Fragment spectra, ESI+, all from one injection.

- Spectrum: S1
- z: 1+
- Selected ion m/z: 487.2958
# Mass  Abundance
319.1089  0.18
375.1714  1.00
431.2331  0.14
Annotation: Tentatively CC(C)(C)c1cc2c(c(C(C)(C)C)c1)OP(=O)(O)Oc1c(cc(C(C)(C)C)cc1C(C)(C)C)C2 (C29H43O4P, [M+H]+). Class: Organic phosphoric acids and derivatives. Retention 11.4 min.
Structure candidates for C29H43O4P [M+H]+, most likely first: 0.53 CC(C)(C)c1cc2c(c(C(C)(C)C)c1)OP(=O)(O)Oc1c(cc(C(C)(C)C)cc1C(C)(C)C)C2 | 0.04 CC(C)(C)c1ccc2c(C(C)(C)C)c1Cc1c(C(C)(C)C)ccc(c1C(C)(C)C)OP(=O)(O)O2 | 0.04 COP1(=O)Oc2c(cc(C(C)(C)C)cc2C(C)(C)C)-c2cc(C(C)(C)C)cc(C(C)(C)C)c2O1 | 0.04 CC(C)(C)c1cc2c(c(C(C)(C)C)c1)Cc1c(cc(C(C)(C)C)cc1C(C)(C)C)OP(=O)(O)O2 | 0.35 something else
Annotated peaks: 319.1089 C17H20O4P+ | 375.1714 C21H28O4P+ | 431.2331 C25H36O4P+ (loss of C4H8)

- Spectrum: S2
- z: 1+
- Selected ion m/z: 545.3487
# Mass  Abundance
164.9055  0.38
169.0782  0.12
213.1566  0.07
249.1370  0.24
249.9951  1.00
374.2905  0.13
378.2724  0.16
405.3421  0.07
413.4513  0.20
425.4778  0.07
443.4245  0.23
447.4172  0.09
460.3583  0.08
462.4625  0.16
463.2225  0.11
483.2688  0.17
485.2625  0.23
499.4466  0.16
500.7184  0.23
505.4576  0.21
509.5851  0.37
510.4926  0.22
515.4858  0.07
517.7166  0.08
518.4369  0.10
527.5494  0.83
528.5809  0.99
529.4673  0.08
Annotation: Best ion formula, uncertain: C31H50N2O4P+. This ion alone may not settle the call. Much of the strong signal is not assigned to this ion. Retention 11.5 min.

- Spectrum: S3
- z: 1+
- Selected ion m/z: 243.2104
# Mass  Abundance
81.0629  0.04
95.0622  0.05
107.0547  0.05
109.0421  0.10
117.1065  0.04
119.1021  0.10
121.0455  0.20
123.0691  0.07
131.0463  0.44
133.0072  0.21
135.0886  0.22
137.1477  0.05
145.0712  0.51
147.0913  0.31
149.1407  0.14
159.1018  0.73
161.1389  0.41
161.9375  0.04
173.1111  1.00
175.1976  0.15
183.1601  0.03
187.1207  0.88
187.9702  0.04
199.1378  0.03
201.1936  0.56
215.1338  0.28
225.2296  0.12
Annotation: The ion is C18H27+. This scan alone may not settle the call. Much of the strong signal is not assigned to this ion. Retention 11.6 min.

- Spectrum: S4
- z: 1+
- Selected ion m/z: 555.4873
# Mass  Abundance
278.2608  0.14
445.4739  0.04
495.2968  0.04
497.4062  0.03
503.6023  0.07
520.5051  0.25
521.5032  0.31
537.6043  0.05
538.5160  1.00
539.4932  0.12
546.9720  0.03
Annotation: Best ion formula, uncertain: C36H63N2O2+. This scan alone may not settle the call. Much of the strong signal is not assigned to this ion. Retention 11.7 min.

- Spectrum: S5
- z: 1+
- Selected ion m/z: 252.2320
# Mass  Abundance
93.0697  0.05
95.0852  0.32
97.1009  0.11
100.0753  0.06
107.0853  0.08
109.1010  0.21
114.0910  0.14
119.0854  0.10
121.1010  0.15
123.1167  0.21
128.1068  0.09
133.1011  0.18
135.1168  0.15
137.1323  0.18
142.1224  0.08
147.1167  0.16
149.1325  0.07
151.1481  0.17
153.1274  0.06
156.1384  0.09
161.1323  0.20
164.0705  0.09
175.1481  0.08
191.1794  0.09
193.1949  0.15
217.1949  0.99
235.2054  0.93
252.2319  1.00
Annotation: C16H30NO+; most likely C16H29NO as [M+H]+. No structure assigned. Class: Fatty Acyls. Retention 11.7 min.
Annotated peaks: 93.0697 C7H9+ | 95.0852 C7H11+ | 97.1009 C7H13+ | 100.0753 C5H10NO+ | 107.0853 C8H11+ | 109.1010 C8H13+ | 114.0910 C6H12NO+ | 119.0854 C9H11+ | 121.1010 C9H13+ | 123.1167 C9H15+ | 128.1068 C7H14NO+ | 133.1011 C10H13+ | 135.1168 C10H15+ | 137.1323 C10H17+ | 142.1224 C8H16NO+ | 149.1325 C11H17+ | 151.1481 C11H19+ | 153.1274 C10H17O+ (loss of C6H13N) | 156.1384 C9H18NO+ (loss of C7H12) | 175.1481 C13H19+ (loss of C3H11NO) | 191.1794 C14H23+ (loss of C2H7NO) | 193.1949 C14H25+ (loss of C2H5NO) | 217.1949 C16H25+ (loss of H2O + NH3) | 235.2054 C16H27O+ (loss of NH3) | 252.2319 C16H30NO+ precursor

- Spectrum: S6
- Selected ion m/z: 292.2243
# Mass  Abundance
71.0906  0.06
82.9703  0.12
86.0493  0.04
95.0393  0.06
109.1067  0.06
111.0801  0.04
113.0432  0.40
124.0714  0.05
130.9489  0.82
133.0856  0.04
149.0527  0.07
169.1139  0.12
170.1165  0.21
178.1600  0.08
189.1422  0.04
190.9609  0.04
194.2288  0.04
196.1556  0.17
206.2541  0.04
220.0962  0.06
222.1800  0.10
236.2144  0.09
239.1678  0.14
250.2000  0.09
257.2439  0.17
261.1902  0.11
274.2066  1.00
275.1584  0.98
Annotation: Best ion formula, uncertain: C16H31NNaO2+. This ion alone may not settle the call. Much of the strong signal is not assigned to this ion. Retention 11.8 min.

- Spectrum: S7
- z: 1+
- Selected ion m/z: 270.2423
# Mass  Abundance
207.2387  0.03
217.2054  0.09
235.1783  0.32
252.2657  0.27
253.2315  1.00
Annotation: Best ion formula, uncertain: C16H32NO2+. This scan alone may not settle the call. Much of the strong signal is not assigned to this ion. Retention 11.9 min.

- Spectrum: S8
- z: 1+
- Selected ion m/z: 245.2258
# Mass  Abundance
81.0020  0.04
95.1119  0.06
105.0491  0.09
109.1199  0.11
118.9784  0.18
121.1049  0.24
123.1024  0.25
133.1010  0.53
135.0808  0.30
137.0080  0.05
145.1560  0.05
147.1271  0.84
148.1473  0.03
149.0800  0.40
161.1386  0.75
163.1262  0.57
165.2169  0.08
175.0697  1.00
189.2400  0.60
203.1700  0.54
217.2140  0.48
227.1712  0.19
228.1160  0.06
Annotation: The ion is C18H29+. This scan alone may not settle the call. Much of the strong signal is not assigned to this ion. Retention 12.0 min.

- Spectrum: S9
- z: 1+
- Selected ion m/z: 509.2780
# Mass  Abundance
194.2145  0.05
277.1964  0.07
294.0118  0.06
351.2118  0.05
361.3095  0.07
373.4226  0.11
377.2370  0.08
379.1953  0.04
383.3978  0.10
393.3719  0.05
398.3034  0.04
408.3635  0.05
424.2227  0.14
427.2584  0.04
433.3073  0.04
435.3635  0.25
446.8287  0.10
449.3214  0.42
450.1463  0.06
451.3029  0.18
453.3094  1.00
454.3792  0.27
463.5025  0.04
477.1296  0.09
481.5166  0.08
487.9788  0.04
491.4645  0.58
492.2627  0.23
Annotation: Best ion formula, uncertain: C29H43NaO4P+. This ion alone may not settle the call. Much of the strong signal is not assigned to this ion. Retention 12.0 min.

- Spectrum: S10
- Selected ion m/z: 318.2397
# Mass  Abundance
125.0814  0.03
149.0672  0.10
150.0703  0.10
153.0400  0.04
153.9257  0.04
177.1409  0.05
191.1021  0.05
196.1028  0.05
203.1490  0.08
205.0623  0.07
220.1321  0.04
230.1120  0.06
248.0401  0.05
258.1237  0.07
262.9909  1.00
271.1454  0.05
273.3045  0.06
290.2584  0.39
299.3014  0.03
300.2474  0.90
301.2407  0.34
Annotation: The ion is C18H33NNaO2+. This ion alone may not settle the call. Much of the strong signal is not assigned to this ion. Retention 12.0 min.

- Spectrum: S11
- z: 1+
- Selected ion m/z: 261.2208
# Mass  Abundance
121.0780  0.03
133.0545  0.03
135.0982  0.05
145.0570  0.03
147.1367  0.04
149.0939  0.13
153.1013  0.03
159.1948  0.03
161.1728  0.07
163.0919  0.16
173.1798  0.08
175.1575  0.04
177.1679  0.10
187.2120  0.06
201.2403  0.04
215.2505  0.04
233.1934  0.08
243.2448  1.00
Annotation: The ion is C18H29O+. This scan alone may not settle the call. Much of the strong signal is not assigned to this ion. Retention 12.0 min.

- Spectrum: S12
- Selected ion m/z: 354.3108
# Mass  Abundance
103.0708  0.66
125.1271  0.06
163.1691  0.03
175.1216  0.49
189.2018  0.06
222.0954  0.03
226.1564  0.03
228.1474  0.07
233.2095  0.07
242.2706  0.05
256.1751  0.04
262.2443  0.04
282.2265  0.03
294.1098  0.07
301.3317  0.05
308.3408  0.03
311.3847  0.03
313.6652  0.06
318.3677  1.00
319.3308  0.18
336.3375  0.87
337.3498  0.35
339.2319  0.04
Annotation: Reads as siloxane background ion. This scan alone may not settle the call. Retention 12.1 min.

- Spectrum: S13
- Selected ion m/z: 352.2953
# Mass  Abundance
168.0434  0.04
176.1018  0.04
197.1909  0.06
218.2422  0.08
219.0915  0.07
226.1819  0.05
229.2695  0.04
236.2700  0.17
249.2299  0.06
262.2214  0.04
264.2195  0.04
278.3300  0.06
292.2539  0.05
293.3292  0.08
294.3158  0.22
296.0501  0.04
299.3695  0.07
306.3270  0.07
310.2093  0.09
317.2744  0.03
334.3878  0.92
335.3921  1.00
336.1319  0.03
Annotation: Best ion formula, uncertain: C20H38N3O2+. This scan alone may not settle the call. Much of the strong signal is not assigned to this ion. Retention 12.1 min.

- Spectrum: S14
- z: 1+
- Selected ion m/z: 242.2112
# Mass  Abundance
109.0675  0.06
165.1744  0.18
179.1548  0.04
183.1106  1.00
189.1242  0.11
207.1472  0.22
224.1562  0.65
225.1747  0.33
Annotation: The ion is C14H28NO2+. This scan alone may not settle the call. Much of the strong signal is not assigned to this ion. Retention 12.2 min.

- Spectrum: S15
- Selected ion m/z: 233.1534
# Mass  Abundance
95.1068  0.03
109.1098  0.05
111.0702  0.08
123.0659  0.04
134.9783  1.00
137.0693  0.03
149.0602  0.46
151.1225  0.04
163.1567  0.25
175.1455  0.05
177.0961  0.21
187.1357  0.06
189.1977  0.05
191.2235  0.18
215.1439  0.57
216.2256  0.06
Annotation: Best ion formula, uncertain: C15H21O2+. Much of the strong signal is not assigned to this ion. Retention 12.2 min.

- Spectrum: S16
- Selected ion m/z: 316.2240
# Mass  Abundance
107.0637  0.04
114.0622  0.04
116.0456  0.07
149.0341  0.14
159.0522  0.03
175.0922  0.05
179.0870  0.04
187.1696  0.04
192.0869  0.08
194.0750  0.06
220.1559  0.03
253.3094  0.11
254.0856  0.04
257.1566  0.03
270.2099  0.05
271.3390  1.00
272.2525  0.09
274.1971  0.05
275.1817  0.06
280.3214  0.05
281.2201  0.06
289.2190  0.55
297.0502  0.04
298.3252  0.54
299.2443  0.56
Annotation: The ion is C18H31NNaO2+. This ion alone may not settle the call. Much of the strong signal is not assigned to this ion. Retention 12.2 min.

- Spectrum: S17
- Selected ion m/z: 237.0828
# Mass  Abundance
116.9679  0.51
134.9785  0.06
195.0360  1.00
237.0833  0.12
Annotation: Probably not a sample metabolite as such: calcium adduct ion, CaC8H21O3S+. Retention 12.2 min.

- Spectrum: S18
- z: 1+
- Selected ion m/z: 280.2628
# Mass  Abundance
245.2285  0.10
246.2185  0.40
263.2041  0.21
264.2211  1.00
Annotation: The ion is C18H34NO+. This scan alone may not settle the call. Much of the strong signal is not assigned to this ion. Retention 12.3 min.

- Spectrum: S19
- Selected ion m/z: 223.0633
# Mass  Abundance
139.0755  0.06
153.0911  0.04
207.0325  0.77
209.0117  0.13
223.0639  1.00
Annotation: Reads as siloxane background ion. Retention 12.3 min.

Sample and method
Sample origin: Homo sapiens
Instrument: LTQ Orbitrap Velos
Preparation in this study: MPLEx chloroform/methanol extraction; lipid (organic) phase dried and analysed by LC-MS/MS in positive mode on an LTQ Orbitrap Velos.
Time: 7 hours
Material: Calu-3 2B4 cells
Method: lipidomics, positive mode
Treatment: MERS-CoV delta16 mutant infection
Title: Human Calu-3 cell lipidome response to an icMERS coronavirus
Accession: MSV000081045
